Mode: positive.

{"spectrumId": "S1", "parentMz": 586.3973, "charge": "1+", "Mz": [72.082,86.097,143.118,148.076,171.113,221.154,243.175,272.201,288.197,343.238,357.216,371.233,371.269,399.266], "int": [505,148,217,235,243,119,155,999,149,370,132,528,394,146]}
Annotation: By mass alone: 171.113 C8H15N2O2+, 143.118 C7H15N2O+. No confident formula. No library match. tR 45.9 min.

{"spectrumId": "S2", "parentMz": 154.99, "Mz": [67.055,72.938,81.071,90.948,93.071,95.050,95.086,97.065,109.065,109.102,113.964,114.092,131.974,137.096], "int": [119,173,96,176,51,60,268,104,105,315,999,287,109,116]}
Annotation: No confident formula. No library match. tR 45.9 min.

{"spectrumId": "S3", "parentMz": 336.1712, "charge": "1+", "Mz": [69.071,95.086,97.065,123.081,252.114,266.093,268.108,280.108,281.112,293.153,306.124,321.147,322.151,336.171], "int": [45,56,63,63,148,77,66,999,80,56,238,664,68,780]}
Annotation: By mass alone: 123.081 C8H11O+, 97.065 C6H9O+, 95.086 C7H11+. No confident formula. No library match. tR 45.9 min.

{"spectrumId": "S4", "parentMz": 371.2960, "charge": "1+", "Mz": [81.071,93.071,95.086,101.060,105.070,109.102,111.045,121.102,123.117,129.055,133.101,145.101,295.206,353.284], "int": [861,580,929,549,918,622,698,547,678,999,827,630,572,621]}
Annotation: By mass alone: 145.101 C11H13+, 133.101 C10H13+, 129.055 C6H9O3+, 123.117 C9H15+, 121.102 C9H13+, 111.045 C6H7O2+, 109.102 C8H13+, 105.070 C8H9+, 101.060 C5H9O2+, 95.086 C7H11+, 93.071 C7H9+. No confident formula. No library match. tR 45.9 min.

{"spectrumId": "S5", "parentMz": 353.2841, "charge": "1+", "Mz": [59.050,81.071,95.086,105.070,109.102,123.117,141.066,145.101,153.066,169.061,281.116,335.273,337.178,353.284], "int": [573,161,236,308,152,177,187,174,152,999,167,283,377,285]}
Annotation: By mass alone: 153.066 C7H9N2O2+, 145.101 C11H13+, 141.066 C6H9N2O2+, 123.117 C9H15+, 109.102 C8H13+, 105.070 C8H9+, 95.086 C7H11+. No confident formula. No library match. tR 45.9 min.

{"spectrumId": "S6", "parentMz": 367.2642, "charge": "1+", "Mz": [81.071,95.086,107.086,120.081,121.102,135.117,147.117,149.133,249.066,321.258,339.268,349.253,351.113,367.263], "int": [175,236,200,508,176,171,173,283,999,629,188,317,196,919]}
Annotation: By mass alone: 149.133 C11H17+, 147.117 C11H15+, 135.117 C10H15+, 121.102 C9H13+, 120.081 C8H10N+, 107.086 C8H11+, 95.086 C7H11+. Possible markers: 120.081 (phenylalanine immonium). No confident formula. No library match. tR 46.0 min.

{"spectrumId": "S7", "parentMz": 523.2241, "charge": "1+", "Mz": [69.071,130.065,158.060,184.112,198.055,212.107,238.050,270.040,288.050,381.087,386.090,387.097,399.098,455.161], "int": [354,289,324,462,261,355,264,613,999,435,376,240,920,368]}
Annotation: By mass alone: 130.065 C9H8N+. Possible markers: 130.065 (indole methylene). No confident formula. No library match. tR 46.0 min.

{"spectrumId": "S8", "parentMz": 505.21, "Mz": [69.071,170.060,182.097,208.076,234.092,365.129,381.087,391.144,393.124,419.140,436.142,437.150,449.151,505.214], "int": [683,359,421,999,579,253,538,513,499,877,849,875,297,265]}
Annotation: No confident formula. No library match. tR 46.0 min.

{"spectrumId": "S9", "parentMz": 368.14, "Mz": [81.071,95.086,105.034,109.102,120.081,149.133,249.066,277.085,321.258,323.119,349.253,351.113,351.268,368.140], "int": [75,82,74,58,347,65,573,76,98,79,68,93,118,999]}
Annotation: By mass alone: 149.133 C11H17+, 120.081 C8H10N+, 109.102 C8H13+. Possible markers: 120.081 (phenylalanine immonium). No confident formula. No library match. tR 46.0 min.

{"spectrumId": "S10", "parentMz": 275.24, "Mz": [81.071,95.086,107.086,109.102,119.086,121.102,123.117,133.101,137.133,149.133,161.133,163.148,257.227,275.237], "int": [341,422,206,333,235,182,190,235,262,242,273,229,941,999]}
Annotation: No confident formula. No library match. tR 46.0 min.

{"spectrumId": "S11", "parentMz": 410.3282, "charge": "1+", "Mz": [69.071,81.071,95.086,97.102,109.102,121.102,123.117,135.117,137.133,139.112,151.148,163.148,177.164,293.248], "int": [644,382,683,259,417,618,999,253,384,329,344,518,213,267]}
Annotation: By mass alone: 163.148 C12H19+, 151.148 C11H19+, 139.112 C9H15O+, 137.133 C10H17+, 135.117 C10H15+, 123.117 C9H15+, 121.102 C9H13+, 109.102 C8H13+, 97.102 C7H13+, 95.086 C7H11+. No confident formula. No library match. tR 46.0 min.

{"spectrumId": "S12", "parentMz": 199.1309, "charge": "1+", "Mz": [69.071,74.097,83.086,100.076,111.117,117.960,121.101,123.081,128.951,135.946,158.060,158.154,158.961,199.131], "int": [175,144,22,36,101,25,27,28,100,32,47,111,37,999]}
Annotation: By mass alone: 123.081 C8H11O+. No confident formula. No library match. tR 46.0 min.

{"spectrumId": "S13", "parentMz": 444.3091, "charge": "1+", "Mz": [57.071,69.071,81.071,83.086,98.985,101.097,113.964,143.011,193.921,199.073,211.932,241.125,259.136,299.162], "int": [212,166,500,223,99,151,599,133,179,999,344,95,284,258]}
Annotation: By mass alone: 101.097 C6H13O+. No confident formula. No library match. tR 46.0 min.

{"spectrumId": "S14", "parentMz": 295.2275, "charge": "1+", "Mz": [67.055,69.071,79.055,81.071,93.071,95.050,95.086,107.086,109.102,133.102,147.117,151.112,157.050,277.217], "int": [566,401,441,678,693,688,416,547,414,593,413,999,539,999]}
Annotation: By mass alone: 151.112 C10H15O+, 147.117 C11H15+, 133.102 C10H13+, 109.102 C8H13+, 107.086 C8H11+, 95.086 C7H11+, 95.050 C6H7O+, 93.071 C7H9+. No confident formula. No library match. tR 46.0 min.

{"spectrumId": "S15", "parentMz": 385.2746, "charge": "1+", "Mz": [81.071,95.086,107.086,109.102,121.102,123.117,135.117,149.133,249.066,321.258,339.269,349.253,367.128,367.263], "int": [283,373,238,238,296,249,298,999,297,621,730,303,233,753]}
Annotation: By mass alone: 149.133 C11H17+, 135.117 C10H15+, 123.117 C9H15+, 121.102 C9H13+, 109.102 C8H13+, 107.086 C8H11+, 95.086 C7H11+. No confident formula. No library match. tR 46.1 min.

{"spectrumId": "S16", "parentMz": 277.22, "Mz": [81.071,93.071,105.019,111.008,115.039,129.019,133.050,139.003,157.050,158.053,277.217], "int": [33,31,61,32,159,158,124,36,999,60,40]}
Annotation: No confident formula. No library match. tR 46.1 min.

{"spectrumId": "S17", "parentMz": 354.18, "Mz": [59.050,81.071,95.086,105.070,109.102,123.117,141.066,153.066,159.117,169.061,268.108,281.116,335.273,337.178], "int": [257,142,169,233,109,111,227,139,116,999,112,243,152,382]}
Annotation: By mass alone: 169.061 C7H9N2O3+, 159.117 C12H15+, 153.066 C7H9N2O2+, 141.066 C6H9N2O2+, 123.117 C9H15+, 109.102 C8H13+, 105.070 C8H9+, 95.086 C7H11+. No confident formula. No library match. tR 46.1 min.

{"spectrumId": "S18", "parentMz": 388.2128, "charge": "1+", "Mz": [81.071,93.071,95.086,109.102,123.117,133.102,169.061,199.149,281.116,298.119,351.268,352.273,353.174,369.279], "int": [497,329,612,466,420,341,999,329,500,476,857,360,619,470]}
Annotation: By mass alone: 169.061 C7H9N2O3+, 133.102 C10H13+, 123.117 C9H15+, 109.102 C8H13+, 93.071 C7H9+. No confident formula. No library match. tR 46.1 min.

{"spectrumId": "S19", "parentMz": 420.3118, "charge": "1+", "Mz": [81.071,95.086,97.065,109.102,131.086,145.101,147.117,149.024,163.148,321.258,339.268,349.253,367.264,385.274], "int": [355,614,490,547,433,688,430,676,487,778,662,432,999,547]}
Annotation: By mass alone: 163.148 C12H19+, 147.117 C11H15+, 145.101 C11H13+, 131.086 C10H11+, 109.102 C8H13+, 97.065 C6H9O+, 95.086 C7H11+. No confident formula. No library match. tR 46.2 min.

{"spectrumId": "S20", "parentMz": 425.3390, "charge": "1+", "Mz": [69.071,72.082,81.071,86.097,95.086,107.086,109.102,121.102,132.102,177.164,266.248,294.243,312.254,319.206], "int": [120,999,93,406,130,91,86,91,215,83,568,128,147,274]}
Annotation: By mass alone: 132.102 C6H14NO2+, 121.102 C9H13+, 109.102 C8H13+, 95.086 C7H11+. No confident formula. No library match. tR 46.2 min.

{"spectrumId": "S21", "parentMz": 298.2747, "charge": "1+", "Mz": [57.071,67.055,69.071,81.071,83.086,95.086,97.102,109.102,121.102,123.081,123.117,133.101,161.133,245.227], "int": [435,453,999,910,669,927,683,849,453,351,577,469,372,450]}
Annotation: By mass alone: 123.117 C9H15+, 109.102 C8H13+, 97.102 C7H13+, 95.086 C7H11+. No confident formula. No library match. tR 46.2 min.

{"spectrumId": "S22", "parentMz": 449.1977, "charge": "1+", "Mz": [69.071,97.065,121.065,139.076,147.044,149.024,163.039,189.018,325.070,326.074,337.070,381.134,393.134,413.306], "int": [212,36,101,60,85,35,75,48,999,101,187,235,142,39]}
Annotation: By mass alone: 139.076 C8H11O2+, 121.065 C8H9O+. No confident formula. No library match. tR 46.2 min.

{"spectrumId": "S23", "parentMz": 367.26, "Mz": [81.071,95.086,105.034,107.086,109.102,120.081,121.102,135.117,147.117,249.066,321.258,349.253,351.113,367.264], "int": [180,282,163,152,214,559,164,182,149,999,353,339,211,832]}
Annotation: By mass alone: 147.117 C11H15+, 135.117 C10H15+, 121.102 C9H13+, 120.081 C8H10N+, 109.102 C8H13+, 107.086 C8H11+. Possible markers: 120.081 (phenylalanine immonium). No confident formula. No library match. tR 46.3 min.

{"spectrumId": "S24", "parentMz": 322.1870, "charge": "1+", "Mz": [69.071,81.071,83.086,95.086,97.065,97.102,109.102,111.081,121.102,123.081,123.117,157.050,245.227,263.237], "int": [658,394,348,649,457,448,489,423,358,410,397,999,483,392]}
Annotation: By mass alone: 123.117 C9H15+, 121.102 C9H13+, 111.081 C7H11O+, 109.102 C8H13+, 97.102 C7H13+, 97.065 C6H9O+. No confident formula. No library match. tR 46.4 min.

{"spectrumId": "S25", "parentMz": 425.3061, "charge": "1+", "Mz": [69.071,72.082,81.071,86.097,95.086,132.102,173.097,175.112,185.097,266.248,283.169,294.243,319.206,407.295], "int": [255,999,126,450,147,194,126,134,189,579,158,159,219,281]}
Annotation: By mass alone: 132.102 C6H14NO2+, 95.086 C7H11+. No confident formula. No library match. tR 46.4 min.

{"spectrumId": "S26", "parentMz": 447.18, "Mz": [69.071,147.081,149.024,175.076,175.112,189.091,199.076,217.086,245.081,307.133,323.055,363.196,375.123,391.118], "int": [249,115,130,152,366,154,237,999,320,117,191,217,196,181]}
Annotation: Likely calcium adduct ion: CaC18H33NO9+. Confidence 0.53. tR 46.4 min.

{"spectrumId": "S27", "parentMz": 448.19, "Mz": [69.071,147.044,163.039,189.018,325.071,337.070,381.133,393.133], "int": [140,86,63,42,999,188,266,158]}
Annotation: No confident formula. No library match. tR 46.5 min.

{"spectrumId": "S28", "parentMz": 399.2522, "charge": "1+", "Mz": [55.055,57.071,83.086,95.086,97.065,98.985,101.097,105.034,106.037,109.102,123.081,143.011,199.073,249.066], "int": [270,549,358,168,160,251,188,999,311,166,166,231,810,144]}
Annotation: By mass alone: 123.081 C8H11O+, 109.102 C8H13+, 101.097 C6H13O+, 97.065 C6H9O+, 95.086 C7H11+. No confident formula. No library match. tR 46.5 min.

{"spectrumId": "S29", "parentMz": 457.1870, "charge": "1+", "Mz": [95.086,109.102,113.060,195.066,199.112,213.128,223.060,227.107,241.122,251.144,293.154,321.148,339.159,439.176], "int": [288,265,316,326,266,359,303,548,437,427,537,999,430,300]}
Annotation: By mass alone: 113.060 C6H9O2+, 109.102 C8H13+, 95.086 C7H11+. No confident formula. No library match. tR 46.5 min.

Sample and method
Organism: Aspergillus terreus
Acquired on: Q Exactive
Study: FAC-MS A terreus
Keywords: FAC-MS
